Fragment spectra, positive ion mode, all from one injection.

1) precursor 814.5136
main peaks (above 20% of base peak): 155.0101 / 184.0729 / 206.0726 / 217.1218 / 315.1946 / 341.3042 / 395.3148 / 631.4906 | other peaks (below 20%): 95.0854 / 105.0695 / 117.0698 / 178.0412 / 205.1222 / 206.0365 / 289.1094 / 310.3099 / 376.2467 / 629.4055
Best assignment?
Low-mass fragments fit 117.0698 C9H9+, 105.0695 C8H9+, 95.0854 C7H11+. No formula scored well. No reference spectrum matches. It comes off at 32.1 min.

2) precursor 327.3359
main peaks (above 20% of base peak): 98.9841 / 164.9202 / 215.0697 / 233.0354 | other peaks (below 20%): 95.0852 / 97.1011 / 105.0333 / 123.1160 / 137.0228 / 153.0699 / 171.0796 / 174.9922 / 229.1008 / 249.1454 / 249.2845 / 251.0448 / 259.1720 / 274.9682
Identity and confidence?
Low-mass fragments fit 123.1160 C9H15+, 97.1011 C7H13+, 95.0852 C7H11+. No formula scored well. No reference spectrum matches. It comes off at 32.2 min.

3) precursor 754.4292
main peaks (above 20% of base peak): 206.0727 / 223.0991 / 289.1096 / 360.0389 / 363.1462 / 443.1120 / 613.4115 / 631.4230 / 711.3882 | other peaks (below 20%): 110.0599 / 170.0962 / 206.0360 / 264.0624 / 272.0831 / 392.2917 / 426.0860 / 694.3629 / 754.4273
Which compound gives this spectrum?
Mass differences fit C2H8NO4P to 613.4115. Low-mass fragments fit 170.0962 C12H12N+, 110.0599 C6H8NO+. No formula scored well. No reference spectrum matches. It comes off at 32.5 min.

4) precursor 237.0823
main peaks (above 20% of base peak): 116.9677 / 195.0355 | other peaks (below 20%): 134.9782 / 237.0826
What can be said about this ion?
Reads as calcium adduct ion (CaC8H21O3S+). It comes off at 33.0 min.

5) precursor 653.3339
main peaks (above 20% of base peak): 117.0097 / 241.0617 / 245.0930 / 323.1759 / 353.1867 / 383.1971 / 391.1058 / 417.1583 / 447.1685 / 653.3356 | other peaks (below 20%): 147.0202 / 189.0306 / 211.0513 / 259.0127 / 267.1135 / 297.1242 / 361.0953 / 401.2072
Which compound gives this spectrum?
Tentative composition C34H55O8P2+. It comes off at 33.0 min.
Peak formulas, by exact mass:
653.3356 C34H55O8P2+ (precursor)
447.1685 C20H33O7P2+
417.1583 C19H31O6P2+
391.1058 C16H25O7P2+
383.1971 C20H32O5P+
361.0953 C15H23O6P2+
353.1867 C19H30O4P+
323.1759 C18H28O3P+
297.1242 C15H22O4P+
267.1135 C14H20O3P+
259.0127 C6H13O7P2+
245.0930 C11H18O4P+
241.0617 C11H14O4P+
211.0513 C10H12O3P+
189.0306 C7H10O4P+
147.0202 C5H8O3P+

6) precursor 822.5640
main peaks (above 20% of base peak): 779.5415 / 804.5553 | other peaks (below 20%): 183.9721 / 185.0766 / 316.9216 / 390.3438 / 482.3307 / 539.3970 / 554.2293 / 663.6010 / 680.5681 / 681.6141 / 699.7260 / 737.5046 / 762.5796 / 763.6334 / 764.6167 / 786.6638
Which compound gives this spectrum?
Likely formula C46H80NO9P ([M+H]+, ion C46H81NO9P+). A better scan would help confirm this. It comes off at 34.2 min.
Peak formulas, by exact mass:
804.5553 C46H79NO8P+
779.5415 C44H78NO8P+•

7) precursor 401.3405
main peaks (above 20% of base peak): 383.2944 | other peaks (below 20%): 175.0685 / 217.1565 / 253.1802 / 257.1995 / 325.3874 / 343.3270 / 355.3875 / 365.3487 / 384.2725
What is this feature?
Composition C27H45O2+; not identified further. A better scan would help confirm this. Much of the strong signal is not assigned to this ion. It comes off at 34.4 min.

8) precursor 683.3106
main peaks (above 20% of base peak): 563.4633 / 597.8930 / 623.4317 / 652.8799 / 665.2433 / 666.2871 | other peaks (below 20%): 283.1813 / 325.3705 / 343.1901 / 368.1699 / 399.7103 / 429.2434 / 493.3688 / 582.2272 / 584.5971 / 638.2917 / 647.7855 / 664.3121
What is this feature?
Mass differences fit NH3 to 666.2871, CH3NO to 638.2917. No formula scored well. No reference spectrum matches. It comes off at 34.7 min.

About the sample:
Source: Mus musculus
MS platform: LTQ Orbitrap Velos
Study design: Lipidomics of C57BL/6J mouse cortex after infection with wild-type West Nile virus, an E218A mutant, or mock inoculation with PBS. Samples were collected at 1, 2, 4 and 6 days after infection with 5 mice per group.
Run details: strain: C57BL/6J; extract: MPLEx chloroform/methanol, lipid phase; method: LC-MS/MS lipidomics, positive mode, C18 150 mm; material: brain cortex; treatment: West Nile virus E218A mutant; time: 4 days
Data set: Mouse cortex lipidome response to West Nile Virus
Repository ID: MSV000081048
